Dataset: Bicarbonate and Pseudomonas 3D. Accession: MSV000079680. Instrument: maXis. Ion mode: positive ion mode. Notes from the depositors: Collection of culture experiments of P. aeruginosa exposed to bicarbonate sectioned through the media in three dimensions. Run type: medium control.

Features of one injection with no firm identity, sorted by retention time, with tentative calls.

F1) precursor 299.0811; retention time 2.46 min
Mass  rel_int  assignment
297.220  6
285.874  7
281.148  7
276.902  7
274.914  7
263.077  11  C11H11N4O4+ loss of H4S
257.248  10
254.152  8
246.944  6
206.927  7
205.049  9
201.183  9
200.892  10
200.110  7
190.090  6
184.962  8
139.112  9  C9H15O+
137.066  21
136.061  100  C4H10NO4+
119.033  10  C4H7O4+
117.070  9  C9H9+
98.983  10
Which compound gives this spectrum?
Best ion formula, uncertain: C11H15N4O4S+.

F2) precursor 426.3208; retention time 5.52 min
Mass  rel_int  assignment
373.272  16  C24H37O3+ loss of 2 H2O + NH3
356.264  13
355.262  100  C24H35O2+ loss of H9NO3
354.377  9
319.243  9
273.187  9
247.176  11
246.954  9
245.149  27
237.166  13
227.181  15
187.150  21
185.135  9
159.115  13
147.118  12  C11H15+
145.102  15  C11H13+
131.085  17  C10H11+
129.071  9
119.085  9  C9H11+
105.071  9
102.908  8
88.035  10
Identity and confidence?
[M+NH4]+ of C24H40O5; a weak lead is cholic acid, CC(CCC(=O)O)C1CCC2C3C(O)CC4CC(O)CCC4(C)C3CC(O)C12C or something close to it.
Ranked candidates for C24H40O5 [M+NH4]+: cholic acid, CC(CCC(=O)O)C1CCC2C3C(O)CC4CC(O)CCC4(C)C3CC(O)C12C, p=6%; 1beta,3alpha,7alpha-Trihydroxy-5beta-cholan-24-oic Acid, CC(CCC(=O)O)C1CCC2C3C(O)CC4CC(O)CC(O)C4(C)C3CCC12C, p=5%; avicholic acid, CC(CCC(=O)O)C1C(O)CC2C3C(O)CC4CC(O)CCC4(C)C3CCC21C, p=3%; other, p=86%

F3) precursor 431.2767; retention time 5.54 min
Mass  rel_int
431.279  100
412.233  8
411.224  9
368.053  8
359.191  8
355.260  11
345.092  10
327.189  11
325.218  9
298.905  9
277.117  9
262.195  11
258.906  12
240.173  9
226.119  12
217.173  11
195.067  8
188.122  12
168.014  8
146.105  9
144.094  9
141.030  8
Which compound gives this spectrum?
Ion formula C24H40NaO5+; adduct and structure open. Another ion of the same compound would help confirm this.

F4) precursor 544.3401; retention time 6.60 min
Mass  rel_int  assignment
544.345  18  C28H51NO7P+ (precursor)
484.244  13
460.502  10
432.920  14
427.108  9
267.117  10  C21H15+
256.106  9
251.107  9  C17H15O2+
240.102  9  C15H14NO2+
214.982  8
203.142  11  C14H19O+
194.000  8  C8H5NO3P+
184.106  13
184.074  100
146.979  8
143.091  9
128.003  9
125.003  11
105.108  9
104.107  26  C5H14NO+
91.055  8  C7H7+
86.097  11  C5H12N+
Best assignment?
C28H51NO7P+; most likely C28H50NO7P as [M+H]+. No structure assigned.

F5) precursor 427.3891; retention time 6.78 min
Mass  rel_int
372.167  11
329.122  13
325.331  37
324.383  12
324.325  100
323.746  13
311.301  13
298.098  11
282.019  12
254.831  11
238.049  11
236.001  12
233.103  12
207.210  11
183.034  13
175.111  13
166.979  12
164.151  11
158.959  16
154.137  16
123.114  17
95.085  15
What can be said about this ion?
C25H51N2O3+; most likely C25H50N2O3 as [M+H]+. No structure assigned. Much of the strong signal is not assigned to this ion.

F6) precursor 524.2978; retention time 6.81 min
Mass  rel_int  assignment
427.116  14
377.884  15
352.287  21
340.290  21
339.352  17
339.290  100  C21H39O3+
327.941  14
312.058  15
308.864  13
294.205  13  C17H28NO3+
272.081  14
265.252  20  C18H33O+
265.213  12
257.912  13
239.754  15
217.053  13
211.146  13  C9H24O3P+
206.104  17
139.115  18
135.114  13
125.099  13
109.100  13  C8H13+
Identity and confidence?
A weak lead: LPS 18:1, C24H46NO9P, [M+H]+.

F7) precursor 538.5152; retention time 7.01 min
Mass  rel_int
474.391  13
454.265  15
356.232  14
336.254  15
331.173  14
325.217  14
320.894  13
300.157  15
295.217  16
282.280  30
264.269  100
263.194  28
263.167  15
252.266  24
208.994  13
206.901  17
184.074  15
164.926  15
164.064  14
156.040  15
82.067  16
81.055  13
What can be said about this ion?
Best ion formula, uncertain: C34H68NO3+. This scan alone may not settle the call. Much of the strong signal is not assigned to this ion.

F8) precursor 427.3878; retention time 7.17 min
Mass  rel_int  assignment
425.211  8
380.116  9
379.206  9
345.069  10
325.329  17
324.326  100  C21H42NO+
324.207  9
317.135  8
309.297  10
309.143  8
287.121  11
246.074  9
237.022  9
236.781  10
234.063  8
213.132  9
173.010  8
136.929  18
123.114  8
109.100  10  C8H13+
97.100  10  C7H13+
81.067  8
Annotation?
C25H51N2O3+; most likely C25H50N2O3 as [M+H]+. No structure assigned.
Ranked candidates for C25H50N2O3 [M+H]+: carboxymethyl-dimethyl-[3-(octadecanoylamino)propyl]azanium, CCCCCCCCCCCCCCCCCC(=O)NCCC[N+](C)(C)CC(=O)[O-], p=38%; CC(C)CCCCCCCCCCCCCCC(=O)NCCC[N+](C)(C)CC(=O)[O-], p=7%; other, p=55%

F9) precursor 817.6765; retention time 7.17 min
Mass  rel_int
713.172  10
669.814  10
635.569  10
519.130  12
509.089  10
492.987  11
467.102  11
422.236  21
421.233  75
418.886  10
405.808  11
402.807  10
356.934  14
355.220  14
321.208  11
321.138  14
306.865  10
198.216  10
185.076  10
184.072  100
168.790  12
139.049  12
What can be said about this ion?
Best ion formula, uncertain: C46H94N2O7P+. This scan alone may not settle the call.

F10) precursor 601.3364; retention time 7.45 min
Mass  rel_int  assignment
562.331  12
477.227  9
461.176  10  C17H34O12P+
342.311  35
341.305  100  C21H41O3+
327.229  13
325.225  10
323.256  10  C20H35O3+
323.152  11
321.233  19
321.203  29  C19H29O4+
320.220  9
301.141  42
267.269  13  C18H35O+
173.019  13
158.994  9
155.010  18  C3H8O5P+
140.064  9
127.155  11
98.987  9
97.104  11
95.088  9
What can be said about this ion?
A weak lead: LPI 18:0, C27H53O12P, [M+H]+.

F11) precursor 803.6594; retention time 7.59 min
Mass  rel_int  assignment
803.665  19  C45H92N2O7P+ (precursor)
718.362  8
661.605  11
660.609  10
566.325  11
561.280  8
508.214  10
493.221  9
490.219  8
466.531  9  C32H68N+
370.911  10
363.203  9  C16H32N2O5P+
346.289  10
329.198  9
280.845  8
265.255  9
233.140  8
186.075  15  C8H12NO4+
184.074  100
153.072  15
133.065  9  C9H9O+
124.080  11
Which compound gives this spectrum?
Best ion formula, uncertain: C45H92N2O7P+.

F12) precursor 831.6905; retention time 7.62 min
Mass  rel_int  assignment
726.537  10
596.917  10
567.850  11
553.897  10
534.197  11
513.039  14
505.083  10
459.142  9
407.279  10
383.087  10
368.400  10
338.349  10
337.290  9  C25H37+
325.031  9
290.098  10
248.127  10  C14H18NO3+
224.022  9
184.073  100  C5H15NO4P+
158.839  9
133.083  11
111.123  13
83.084  12  C6H11+
What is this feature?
Best ion formula, uncertain: C47H96N2O7P+.

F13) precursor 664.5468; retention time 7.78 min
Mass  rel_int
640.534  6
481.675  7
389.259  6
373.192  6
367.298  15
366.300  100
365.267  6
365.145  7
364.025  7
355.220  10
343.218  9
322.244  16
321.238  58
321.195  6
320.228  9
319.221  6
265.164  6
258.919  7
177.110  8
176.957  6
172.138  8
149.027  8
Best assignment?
Best ion formula, uncertain: C40H74NO6+. This scan alone may not settle the call. Much of the strong signal is not assigned to this ion.

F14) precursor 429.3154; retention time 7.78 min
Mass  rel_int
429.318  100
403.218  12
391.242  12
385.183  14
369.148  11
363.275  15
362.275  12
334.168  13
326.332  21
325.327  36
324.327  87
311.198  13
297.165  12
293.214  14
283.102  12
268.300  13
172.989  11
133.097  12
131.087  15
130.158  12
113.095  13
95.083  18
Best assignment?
Fragments with one fitting formula: 130.158 C8H20N+. No confident formula. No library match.

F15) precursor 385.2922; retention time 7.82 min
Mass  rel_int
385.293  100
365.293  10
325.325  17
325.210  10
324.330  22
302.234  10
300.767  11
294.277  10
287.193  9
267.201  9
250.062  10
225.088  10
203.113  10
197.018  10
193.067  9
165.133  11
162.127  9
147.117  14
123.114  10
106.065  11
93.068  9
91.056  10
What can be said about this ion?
Fragments with one fitting formula: 162.127 C11H16N+, 147.117 C11H15+, 106.065 C7H8N+. No confident formula. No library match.

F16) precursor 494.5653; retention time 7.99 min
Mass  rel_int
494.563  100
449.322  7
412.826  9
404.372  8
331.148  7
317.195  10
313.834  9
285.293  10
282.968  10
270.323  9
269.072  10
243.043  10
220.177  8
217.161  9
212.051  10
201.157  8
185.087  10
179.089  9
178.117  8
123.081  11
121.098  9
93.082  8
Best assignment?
Best ion formula, uncertain: C34H72N+.

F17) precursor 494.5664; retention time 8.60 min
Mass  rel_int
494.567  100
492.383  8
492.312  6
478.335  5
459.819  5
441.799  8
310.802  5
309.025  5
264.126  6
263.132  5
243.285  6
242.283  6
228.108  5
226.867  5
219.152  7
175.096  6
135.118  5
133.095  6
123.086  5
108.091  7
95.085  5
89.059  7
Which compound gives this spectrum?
Best ion formula, uncertain: C34H72N+.

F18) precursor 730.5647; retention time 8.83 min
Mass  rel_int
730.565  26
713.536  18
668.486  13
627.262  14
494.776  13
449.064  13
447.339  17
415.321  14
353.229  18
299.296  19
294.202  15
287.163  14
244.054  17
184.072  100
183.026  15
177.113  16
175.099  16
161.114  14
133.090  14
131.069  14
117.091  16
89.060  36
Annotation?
Precursor loses NH3 to 713.536. Fragments with one fitting formula: 89.060 C4H9O2+. Commonly read as 89.060 (polyethylene glycol unit), though other structures fit. No confident formula. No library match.

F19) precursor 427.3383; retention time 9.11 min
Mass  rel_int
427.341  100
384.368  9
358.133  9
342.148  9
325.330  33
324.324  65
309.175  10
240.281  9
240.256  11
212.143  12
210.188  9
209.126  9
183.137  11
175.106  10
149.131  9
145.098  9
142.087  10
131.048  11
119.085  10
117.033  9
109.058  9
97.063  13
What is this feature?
Fragments with one fitting formula: 142.087 C7H12NO2+, 119.085 C9H11+. No confident formula. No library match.

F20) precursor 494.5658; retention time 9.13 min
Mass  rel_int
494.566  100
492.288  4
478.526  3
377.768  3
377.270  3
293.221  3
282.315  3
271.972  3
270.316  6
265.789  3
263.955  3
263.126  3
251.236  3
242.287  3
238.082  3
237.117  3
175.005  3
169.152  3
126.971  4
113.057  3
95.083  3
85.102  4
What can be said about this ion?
Best ion formula, uncertain: C34H72N+.

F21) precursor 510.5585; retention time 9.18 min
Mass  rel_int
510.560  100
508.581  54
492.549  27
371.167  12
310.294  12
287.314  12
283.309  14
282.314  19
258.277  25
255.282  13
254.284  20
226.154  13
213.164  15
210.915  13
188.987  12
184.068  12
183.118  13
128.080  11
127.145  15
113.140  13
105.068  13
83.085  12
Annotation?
Best ion formula, uncertain: C34H72NO+. This scan alone may not settle the call. Much of the strong signal is not assigned to this ion.

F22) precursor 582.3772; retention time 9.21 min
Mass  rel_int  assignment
579.366  19
410.359  19
398.368  45
397.368  100  C25H49O3+
389.079  14
365.856  17
353.119  16
351.245  14
315.215  16  C17H31O5+
299.173  15  C15H25NO5+•
298.276  15
260.059  14  C14H13O3P+•
258.110  16
255.028  14
207.213  16
184.071  33
173.020  27  C3H10O6P+
155.012  48
104.109  16
98.983  23  H4O4P+
97.103  21
95.080  17
Best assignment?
A weak lead: PS O-22:0, C28H56NO9P, [M+H]+.
